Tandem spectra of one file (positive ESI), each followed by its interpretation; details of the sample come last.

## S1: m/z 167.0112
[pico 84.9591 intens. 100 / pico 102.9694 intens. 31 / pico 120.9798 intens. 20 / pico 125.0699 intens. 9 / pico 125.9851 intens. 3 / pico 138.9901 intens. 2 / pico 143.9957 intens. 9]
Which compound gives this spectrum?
Likely inorganic or metal-containing ion. RT = 134 s

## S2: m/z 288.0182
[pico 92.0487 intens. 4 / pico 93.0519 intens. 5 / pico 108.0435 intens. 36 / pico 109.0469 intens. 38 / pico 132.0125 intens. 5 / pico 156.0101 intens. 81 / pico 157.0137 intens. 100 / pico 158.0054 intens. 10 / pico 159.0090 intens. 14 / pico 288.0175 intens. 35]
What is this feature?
[M+H]+ of C10H10ClN3O3S, probably Cc1onc(NS(=O)(=O)c2ccc(N)cc2)c1Cl. RT = 138 s.
Assigned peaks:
92.0487 = C6H6N+ loss of C4H5ClN2O3S
108.0435 = C6H6NO+ loss of C4H5ClN2O2S
156.0101 = C6H6NO2S+ loss of C4H5ClN2O
159.0090 = C6H7O3S+ loss of C4H4ClN3
288.0175 = precursor
Chance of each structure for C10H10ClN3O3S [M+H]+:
Cc1onc(NS(=O)(=O)c2ccc(N)cc2)c1Cl (73%)
none of these (27%)

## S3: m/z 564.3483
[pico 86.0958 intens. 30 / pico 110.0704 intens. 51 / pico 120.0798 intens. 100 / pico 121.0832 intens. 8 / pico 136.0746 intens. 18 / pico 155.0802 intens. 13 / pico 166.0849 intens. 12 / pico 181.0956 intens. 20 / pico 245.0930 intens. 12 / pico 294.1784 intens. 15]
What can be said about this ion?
Fragments with one fitting formula: 155.0802 C7H11N2O2+, 136.0746 C8H10NO+, 120.0798 C8H10N+, 110.0704 C5H8N3+, 86.0958 C5H12N+. Commonly read as 136.0746 (tyrosine immonium), 120.0798 (phenylalanine immonium), 110.0704 (histidine immonium), though other structures fit. No formula scored well. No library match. RT = 138 s

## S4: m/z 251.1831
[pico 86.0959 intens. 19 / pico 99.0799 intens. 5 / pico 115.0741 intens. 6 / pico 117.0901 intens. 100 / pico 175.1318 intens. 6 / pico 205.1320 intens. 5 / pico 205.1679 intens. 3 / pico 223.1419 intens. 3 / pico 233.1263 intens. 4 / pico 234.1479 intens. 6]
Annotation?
Fragments with one fitting formula: 117.0901 C6H13O2+, 86.0959 C5H12N+. Commonly read as 86.0959 (leucine or isoleucine immonium), though other structures fit. No formula scored well. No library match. RT = 141 s

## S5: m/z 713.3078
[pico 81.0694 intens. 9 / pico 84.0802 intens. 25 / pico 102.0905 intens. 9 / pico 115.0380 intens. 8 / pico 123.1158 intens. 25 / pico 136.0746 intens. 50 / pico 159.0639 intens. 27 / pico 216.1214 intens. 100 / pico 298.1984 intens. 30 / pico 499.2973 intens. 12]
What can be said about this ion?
Likely formula C34H44N6O11 ([M+H]+, ion C34H45N6O11+). Class: Polypeptides. RT = 146 s.
Assigned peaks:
81.0694 = C6H9+
84.0802 = C5H10N+
102.0905 = C5H12NO+
115.0380 = C5H7O3+
123.1158 = C9H15+
136.0746 = C8H10NO+
159.0639 = C7H11O4+
216.1214 = C10H18NO4+
298.1984 = C16H28NO4+
Chance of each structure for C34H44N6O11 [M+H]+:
CC(C)CC(NC(=O)C1CCC(=O)N1)C(=O)NC(CO)C(=O)NC(Cc1ccc(O)cc1)C(=O)NCC(=O)NC(Cc1ccc(O)cc1)C(=O)O (in silico) (14%)
CCC(C)C(NC(=O)C1CCC(=O)N1)C(=O)NC(CO)C(=O)NC(Cc1ccc(O)cc1)C(=O)NCC(=O)NC(Cc1ccc(O)cc1)C(=O)O (in silico) (4%)
none of these (82%)

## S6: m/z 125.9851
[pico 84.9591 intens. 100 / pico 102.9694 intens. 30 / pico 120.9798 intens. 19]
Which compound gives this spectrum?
Likely calcium adduct ion: CaC3H4NO2+. RT = 159 s

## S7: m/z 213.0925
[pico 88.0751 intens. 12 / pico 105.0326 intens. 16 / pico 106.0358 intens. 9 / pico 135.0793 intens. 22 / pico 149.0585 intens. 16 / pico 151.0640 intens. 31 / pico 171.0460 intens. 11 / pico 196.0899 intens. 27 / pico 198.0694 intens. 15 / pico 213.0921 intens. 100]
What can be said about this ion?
Losses from the precursor: C3H6 to 171.0460. Fragments with one fitting formula: 135.0793 C9H11O+. No formula scored well. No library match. RT = 161 s

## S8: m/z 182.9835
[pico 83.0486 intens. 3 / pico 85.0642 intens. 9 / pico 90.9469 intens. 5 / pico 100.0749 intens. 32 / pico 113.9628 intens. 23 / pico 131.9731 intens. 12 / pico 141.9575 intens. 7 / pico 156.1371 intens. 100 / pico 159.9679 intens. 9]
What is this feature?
Likely inorganic or metal-containing ion. A better scan would help confirm this. RT = 162 s

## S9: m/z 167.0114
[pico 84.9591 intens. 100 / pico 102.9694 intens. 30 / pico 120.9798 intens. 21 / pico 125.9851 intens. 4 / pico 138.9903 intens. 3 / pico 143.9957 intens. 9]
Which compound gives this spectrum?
Likely inorganic or metal-containing ion. RT = 163 s

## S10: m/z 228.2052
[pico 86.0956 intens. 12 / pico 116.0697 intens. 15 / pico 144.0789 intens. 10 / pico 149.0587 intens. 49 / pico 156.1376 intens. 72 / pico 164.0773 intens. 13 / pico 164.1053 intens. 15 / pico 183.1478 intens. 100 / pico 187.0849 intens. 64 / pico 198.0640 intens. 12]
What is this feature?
Likely formula C12H25N3O ([M+H]+, ion C12H26N3O+). A better scan would help confirm this. RT = 165 s.
Assigned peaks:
86.0956 = C5H12N+ loss of C7H14N2O
156.1376 = C9H18NO+ loss of C3H8N2
183.1478 = C10H19N2O+ loss of C2H7N

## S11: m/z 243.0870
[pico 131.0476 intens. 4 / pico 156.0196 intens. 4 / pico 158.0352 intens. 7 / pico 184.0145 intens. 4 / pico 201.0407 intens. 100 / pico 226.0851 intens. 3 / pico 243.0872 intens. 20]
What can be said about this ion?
Tentatively Iproclozide, CC(C)NNC(=O)COc1ccc(Cl)cc1 (C11H15ClN2O2, [M+H]+). RT = 168 s.
Assigned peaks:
131.0476 = C9H7O+ loss of C2H9ClN2O
156.0196 = C7H7ClNO+ loss of C4H9NO
158.0352 = C7H9ClNO+ loss of C4H7NO
184.0145 = C8H7ClNO2+ loss of C3H9N
201.0407 = C8H10ClN2O2+ loss of C3H6
243.0872 = precursor
Chance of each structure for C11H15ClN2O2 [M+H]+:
Iproclozide, CC(C)NNC(=O)COc1ccc(Cl)cc1 (68%)
none of these (32%)

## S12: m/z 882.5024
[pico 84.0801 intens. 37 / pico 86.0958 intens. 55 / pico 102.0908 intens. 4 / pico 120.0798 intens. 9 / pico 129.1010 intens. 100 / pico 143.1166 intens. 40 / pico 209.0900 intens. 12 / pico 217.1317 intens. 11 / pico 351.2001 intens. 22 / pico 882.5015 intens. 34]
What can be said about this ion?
Fragments with one fitting formula: 143.1166 C7H15N2O+, 129.1010 C6H13N2O+, 120.0798 C8H10N+, 86.0958 C5H12N+, 84.0801 C5H10N+. Commonly read as 86.0958 (leucine or isoleucine immonium), 84.0801 (lysine or pipecolate immonium), though other structures fit. No formula scored well. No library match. RT = 173 s

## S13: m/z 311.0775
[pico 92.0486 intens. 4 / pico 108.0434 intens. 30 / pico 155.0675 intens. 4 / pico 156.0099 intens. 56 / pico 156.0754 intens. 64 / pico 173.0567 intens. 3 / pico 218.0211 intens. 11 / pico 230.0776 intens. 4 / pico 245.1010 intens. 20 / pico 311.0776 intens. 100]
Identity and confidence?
[M+H]+ of C12H14N4O4S, probably Sulfadimethoxine, COc1cc(NS(=O)(=O)c2ccc(N)cc2)nc(OC)n1. RT = 173 s.
Assigned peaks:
92.0486 = C6H6N+
108.0434 = C6H6NO+
156.0099 = C6H6NO2S+ loss of C6H9N3O2
156.0754 = C6H10N3O2+ loss of C6H5NO2S
218.0211 = C6H8N3O4S+ loss of C6H7N
245.1010 = C12H13N4O2+ loss of H2O2S
311.0776 = precursor
Chance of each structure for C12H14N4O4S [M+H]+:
Sulfadimethoxine, COc1cc(NS(=O)(=O)c2ccc(N)cc2)nc(OC)n1 (79%)
sulphamoprine, COc1cc(OC)nc(NS(=O)(=O)c2ccc(N)cc2)n1 (9%)
Sulfadoxine, COc1ncnc(NS(=O)(=O)c2ccc(N)cc2)c1OC (5%)
none of these (7%)

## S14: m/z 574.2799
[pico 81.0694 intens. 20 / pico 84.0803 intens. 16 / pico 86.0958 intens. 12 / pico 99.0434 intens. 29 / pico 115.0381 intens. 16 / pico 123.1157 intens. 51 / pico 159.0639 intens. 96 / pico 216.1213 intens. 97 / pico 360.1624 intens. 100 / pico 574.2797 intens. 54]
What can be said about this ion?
Ion formula probably C27H44NO12+. RT = 174 s.
Assigned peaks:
81.0694 = C6H9+
84.0803 = C5H10N+
86.0958 = C5H12N+
99.0434 = C5H7O2+
115.0381 = C5H7O3+
123.1157 = C9H15+
159.0639 = C7H11O4+
216.1213 = C10H18NO4+
360.1624 = C16H26NO8+
574.2797 = precursor

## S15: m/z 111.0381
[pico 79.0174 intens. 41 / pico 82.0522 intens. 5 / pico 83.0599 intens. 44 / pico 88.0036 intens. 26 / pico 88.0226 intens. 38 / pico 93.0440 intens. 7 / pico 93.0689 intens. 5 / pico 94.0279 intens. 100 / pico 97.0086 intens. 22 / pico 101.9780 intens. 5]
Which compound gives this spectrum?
No formula scored well. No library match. RT = 177 s

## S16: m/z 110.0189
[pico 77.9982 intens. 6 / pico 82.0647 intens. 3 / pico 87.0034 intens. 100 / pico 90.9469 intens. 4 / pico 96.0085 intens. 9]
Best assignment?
Likely magnesium adduct ion: MgC2H4N3O+. RT = 177 s

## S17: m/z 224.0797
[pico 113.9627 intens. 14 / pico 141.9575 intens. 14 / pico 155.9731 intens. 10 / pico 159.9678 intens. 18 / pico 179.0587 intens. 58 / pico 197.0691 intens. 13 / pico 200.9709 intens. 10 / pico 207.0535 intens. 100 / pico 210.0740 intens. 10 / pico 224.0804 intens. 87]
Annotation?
Tentatively phenazine-1-carboxamide, NC(=O)c1cccc2nc3ccccc3nc12 (C13H9N3O, [M+H]+). A better scan would help confirm this. RT = 177 s.
Assigned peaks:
179.0587 = C12H7N2+ loss of CH3NO
197.0691 = C12H9N2O+ loss of HCN
207.0535 = C13H7N2O+ loss of NH3
224.0804 = precursor
Chance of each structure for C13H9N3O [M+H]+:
phenazine-1-carboxamide, NC(=O)c1cccc2nc3ccccc3nc12 (61%)
none of these (39%)

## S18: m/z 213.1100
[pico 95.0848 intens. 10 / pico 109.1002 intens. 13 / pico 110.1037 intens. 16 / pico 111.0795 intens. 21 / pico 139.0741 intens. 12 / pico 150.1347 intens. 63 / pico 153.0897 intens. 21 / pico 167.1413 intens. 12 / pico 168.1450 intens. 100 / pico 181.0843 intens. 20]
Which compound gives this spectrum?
The ion is C11H17O4+. A better scan would help confirm this. Much of the strong signal is not assigned to this ion. RT = 178 s

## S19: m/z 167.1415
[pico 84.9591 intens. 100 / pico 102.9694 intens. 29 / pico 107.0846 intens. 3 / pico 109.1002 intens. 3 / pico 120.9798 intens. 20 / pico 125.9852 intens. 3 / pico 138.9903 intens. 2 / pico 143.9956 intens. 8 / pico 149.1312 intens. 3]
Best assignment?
The ion is C11H19O+. A better scan would help confirm this. Much of the strong signal is not assigned to this ion. RT = 179 s

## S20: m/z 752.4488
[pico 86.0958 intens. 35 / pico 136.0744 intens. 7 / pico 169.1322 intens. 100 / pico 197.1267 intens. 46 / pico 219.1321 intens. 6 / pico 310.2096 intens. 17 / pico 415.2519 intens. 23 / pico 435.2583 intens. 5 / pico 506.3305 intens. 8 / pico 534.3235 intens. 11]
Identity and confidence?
Fragments with one fitting formula: 169.1322 C9H17N2O+, 136.0744 C8H10NO+, 86.0958 C5H12N+. Commonly read as 86.0958 (leucine or isoleucine immonium), though other structures fit. No formula scored well. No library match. RT = 186 s

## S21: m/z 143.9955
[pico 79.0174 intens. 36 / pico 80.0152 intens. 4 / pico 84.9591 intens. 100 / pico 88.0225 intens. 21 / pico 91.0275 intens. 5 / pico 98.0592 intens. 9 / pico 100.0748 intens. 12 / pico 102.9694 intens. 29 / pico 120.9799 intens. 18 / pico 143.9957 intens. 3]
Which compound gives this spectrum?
Likely calcium adduct ion: CaC3H6NO3+. RT = 189 s

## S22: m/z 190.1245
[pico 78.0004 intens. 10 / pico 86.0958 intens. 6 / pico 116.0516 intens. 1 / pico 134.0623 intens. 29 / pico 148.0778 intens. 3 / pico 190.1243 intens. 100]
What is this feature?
Likely formula C9H19NOS ([M+H]+, ion C9H20NOS+). RT = 192 s.
Assigned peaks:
78.0004 = CH4NOS+ loss of C8H16
86.0958 = C5H12N+ loss of C4H8OS
134.0623 = C5H12NOS+ loss of C4H8
148.0778 = C6H14NOS+ loss of C3H6
190.1243 = precursor

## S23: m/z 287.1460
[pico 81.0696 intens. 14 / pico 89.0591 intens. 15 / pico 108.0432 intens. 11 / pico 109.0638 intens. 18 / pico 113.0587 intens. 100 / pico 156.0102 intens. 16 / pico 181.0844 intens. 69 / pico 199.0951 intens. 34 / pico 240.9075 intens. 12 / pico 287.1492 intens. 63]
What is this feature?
Candidate ion formulas, none certain: C14H23O6+ 0.65. If right, neutral C14H22O6, [M+H]+. Assuming C14H23O6+: main product ions: 199.0951 C10H15O4+, 181.0844 C10H13O3+, 113.0587 C6H9O2+, 109.0638 C7H9O+, 89.0591 C4H9O2+, 81.0696 C6H9+. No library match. RT = 198 s

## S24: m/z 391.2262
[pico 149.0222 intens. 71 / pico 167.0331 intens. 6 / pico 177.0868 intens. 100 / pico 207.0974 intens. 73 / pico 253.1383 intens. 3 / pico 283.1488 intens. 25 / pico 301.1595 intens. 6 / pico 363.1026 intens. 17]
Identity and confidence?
[M+H]+ of C15H30N6O6, probably Hexa(methoxymethyl)melamine, COCN(COC)c1nc(N(COC)COC)nc(N(COC)COC)n1. Class: Organonitrogen compounds. RT = 199 s.
Assigned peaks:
149.0222 = C8H5O3+
177.0868 = C7H9N6+
207.0974 = C8H11N6O+ loss of C7H20O5
301.1595 = C11H21N6O4+ loss of C4H10O2
Chance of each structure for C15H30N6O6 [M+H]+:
Hexa(methoxymethyl)melamine, COCN(COC)c1nc(N(COC)COC)nc(N(COC)COC)n1 (79%)
none of these (21%)

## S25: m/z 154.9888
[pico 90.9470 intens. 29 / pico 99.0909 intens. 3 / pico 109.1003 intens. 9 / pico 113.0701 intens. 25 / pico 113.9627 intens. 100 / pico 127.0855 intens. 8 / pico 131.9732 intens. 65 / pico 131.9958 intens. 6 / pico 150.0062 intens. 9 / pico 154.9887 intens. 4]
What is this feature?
Likely inorganic or metal-containing ion. RT = 200 s

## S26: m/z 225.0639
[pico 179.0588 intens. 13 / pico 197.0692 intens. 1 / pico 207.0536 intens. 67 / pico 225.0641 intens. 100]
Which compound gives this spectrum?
[M+H]+ of C13H8N2O2, probably phenazine-1-carboxylic acid, O=C(O)c1cccc2nc3ccccc3nc12. Class: Diazanaphthalenes. RT = 201 s.
Assigned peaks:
179.0588 = C12H7N2+ loss of CH2O2
207.0536 = C13H7N2O+ loss of H2O
225.0641 = precursor
Chance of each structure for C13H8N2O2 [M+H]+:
phenazine-1-carboxylic acid, O=C(O)c1cccc2nc3ccccc3nc12 (90%)
none of these (10%)

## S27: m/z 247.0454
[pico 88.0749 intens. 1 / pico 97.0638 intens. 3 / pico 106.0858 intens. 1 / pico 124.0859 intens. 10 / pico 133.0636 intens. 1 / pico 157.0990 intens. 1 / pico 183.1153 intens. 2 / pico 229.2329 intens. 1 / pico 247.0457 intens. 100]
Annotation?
The ion is C13H8N2NaO2+. Another ion of the same compound would help confirm this. RT = 201 s

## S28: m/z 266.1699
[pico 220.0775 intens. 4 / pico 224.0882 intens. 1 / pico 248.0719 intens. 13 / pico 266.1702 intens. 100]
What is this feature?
The ion is C13H25NNaO3+. Another ion of the same compound would help confirm this. RT = 205 s

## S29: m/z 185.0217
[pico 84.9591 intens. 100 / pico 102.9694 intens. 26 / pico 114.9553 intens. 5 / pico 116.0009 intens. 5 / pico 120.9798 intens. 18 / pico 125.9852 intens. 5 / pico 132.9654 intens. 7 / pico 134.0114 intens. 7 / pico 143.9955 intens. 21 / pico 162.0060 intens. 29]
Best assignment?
Likely calcium adduct ion: CaC5H9N2O3+. RT = 214 s

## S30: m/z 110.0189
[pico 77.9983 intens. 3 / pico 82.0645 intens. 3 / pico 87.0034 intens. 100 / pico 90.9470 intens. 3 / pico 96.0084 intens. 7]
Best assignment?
Likely magnesium adduct ion: MgC2H4N3O+. RT = 217 s

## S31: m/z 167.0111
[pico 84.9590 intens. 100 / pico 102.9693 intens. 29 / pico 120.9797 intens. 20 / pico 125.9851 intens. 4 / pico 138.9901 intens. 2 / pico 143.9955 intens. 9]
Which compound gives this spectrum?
Likely inorganic or metal-containing ion. RT = 218 s

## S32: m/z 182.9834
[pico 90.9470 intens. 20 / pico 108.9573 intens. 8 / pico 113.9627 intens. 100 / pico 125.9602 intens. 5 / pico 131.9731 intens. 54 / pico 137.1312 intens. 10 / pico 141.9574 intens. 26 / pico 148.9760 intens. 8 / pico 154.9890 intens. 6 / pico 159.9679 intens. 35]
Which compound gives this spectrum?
Likely inorganic or metal-containing ion. RT = 218 s

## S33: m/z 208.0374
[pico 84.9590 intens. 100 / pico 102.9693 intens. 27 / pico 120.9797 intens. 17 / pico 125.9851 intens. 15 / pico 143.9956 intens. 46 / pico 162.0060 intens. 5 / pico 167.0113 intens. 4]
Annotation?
Likely calcium adduct ion: CaC7H10N3O2+. RT = 219 s

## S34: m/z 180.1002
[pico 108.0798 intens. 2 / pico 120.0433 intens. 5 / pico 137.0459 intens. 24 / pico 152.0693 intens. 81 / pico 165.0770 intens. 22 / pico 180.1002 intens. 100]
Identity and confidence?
Tentatively ethyl 4-(methylamino)benzoate, CCOC(=O)c1ccc(NC)cc1 (C10H13NO2, [M+H]+). RT = 220 s.
Assigned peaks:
120.0433 = C7H6NO+ loss of C3H8O
137.0459 = C7H7NO2+•
152.0693 = C8H10NO2+ loss of C2H4
165.0770 = C9H11NO2+•
180.1002 = precursor
Chance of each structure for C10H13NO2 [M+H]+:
ethyl 4-(methylamino)benzoate, CCOC(=O)c1ccc(NC)cc1 (54%)
none of these (46%)

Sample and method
Organism or sample type: Homo sapiens
Mass spectrometer: Q Exactive
Material: tooth powder
Method: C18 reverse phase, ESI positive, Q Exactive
Clinical group: no disease reported
Extract: methanol-water (1:1)
Study: phase2 1000 teeth
MassIVE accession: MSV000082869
